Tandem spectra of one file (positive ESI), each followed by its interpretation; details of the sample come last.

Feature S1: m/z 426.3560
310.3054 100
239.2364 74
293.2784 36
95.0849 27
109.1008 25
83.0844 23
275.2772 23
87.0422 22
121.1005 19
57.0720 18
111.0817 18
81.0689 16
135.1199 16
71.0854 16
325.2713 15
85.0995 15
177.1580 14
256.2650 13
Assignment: Tentative composition C25H48NO4+. This scan alone may not settle the call. Estimated probability 0.77. Observed at 9.4 min.
Peak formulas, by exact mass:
  m/z 325.2713 C20H37O3+
  m/z 256.2650 C16H34NO+
  m/z 239.2364 C16H31O+
  m/z 121.1005 C9H13+
  m/z 109.1008 C8H13+
  m/z 95.0849 C7H11+
  m/z 83.0844 C6H11+
  m/z 81.0689 C6H9+
  m/z 71.0854 C5H11+

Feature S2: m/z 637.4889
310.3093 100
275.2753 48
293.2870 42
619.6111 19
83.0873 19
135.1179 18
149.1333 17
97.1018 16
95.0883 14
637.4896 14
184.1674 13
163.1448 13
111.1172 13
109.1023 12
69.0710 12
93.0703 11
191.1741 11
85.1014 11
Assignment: Small ions: 149.1333 C11H17+, 135.1179 C10H15+, 111.1172 C8H15+, 109.1023 C8H13+, 97.1018 C7H13+, 93.0703 C7H9+, 85.1014 C6H13+, 69.0710 C5H9+. Observed at 9.4 min.

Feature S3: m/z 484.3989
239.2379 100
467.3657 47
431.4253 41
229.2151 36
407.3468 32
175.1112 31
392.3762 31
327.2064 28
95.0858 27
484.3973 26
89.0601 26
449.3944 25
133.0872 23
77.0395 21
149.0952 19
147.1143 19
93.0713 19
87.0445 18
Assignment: Tentative composition C28H54NO5+. This scan alone may not settle the call. Estimated probability 0.80. Observed at 9.5 min.
Peak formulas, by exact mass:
  m/z 484.3973 C28H54NO5+ (precursor)
  m/z 239.2379 C16H31O+
  m/z 229.2151 C14H29O2+
  m/z 175.1112 C12H15O+
  m/z 149.0952 C10H13O+
  m/z 95.0858 C7H11+
  m/z 87.0445 C4H7O2+
  m/z 77.0395 C6H5+

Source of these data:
Source given for the study: unidentified soil organisms
Instrument: TripleTOF 5600
Material: soil
Method: positive mode, TripleTOF 5600
Dataset: Nitrogen deposition soil samples
Keywords: untargeted soil metabolomics
Repository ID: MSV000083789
